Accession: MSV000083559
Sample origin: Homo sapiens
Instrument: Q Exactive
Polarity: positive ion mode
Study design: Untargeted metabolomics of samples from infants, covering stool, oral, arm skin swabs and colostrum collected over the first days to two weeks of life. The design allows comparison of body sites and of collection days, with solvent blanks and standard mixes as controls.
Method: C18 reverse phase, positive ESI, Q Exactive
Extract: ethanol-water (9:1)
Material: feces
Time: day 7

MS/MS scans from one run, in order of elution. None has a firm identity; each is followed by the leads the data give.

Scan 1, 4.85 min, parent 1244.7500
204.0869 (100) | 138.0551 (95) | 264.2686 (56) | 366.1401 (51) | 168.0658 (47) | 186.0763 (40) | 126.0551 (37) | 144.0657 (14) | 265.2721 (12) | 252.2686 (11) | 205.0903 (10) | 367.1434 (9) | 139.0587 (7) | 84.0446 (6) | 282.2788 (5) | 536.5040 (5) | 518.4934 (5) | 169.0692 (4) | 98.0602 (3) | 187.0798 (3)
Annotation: Tentatively iGb4Cer t18:0/16:1, CCCCCCC=CCCCCCCCC(=O)NC(COC1OC(CO)C(OC2OC(CO)C(O)C(OC3OC(CO)C(O)C(OC4OC(CO)C(O)C(O)C4NC(C)=O)C3O)C2O)C(O)C1O)C(O)C(O)CCCCCCCCCCCCCC or a related isomer (C60H110N2O24, [M+H]+). The selected precursor is its M+1 isotope peak.

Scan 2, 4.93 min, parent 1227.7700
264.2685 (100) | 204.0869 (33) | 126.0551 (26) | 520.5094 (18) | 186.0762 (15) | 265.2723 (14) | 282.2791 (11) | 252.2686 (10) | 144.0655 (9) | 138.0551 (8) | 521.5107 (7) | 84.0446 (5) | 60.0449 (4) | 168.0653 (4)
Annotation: Fragments with one fitting formula: 144.0655 C6H10NO3+, 138.0551 C7H8NO2+, 84.0446 C4H6NO+. Formula: undetermined. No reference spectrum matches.

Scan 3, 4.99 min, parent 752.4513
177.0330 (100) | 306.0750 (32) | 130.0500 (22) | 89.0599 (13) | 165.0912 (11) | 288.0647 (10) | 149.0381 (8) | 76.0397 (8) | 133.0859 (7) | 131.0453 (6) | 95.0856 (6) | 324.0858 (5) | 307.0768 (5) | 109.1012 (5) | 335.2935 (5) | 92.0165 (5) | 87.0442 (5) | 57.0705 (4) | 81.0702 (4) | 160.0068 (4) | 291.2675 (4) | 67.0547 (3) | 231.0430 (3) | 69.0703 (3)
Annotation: Ranked ion formulas (unconfirmed): C40H67NO10P+, score 0.59; C47H62NO7+, score 0.17. The first would be C40H66NO10P as [M+H]+. If C40H67NO10P+: peaks explained: 335.2935 C22H39O2+, 165.0912 C10H13O2+, 130.0500 C5H8NO3+, 109.1012 C8H13+, 95.0856 C7H11+, 87.0442 C4H7O2+, 81.0702 C6H9+, 76.0397 C2H6NO2+, 57.0705 C4H9+. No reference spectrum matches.
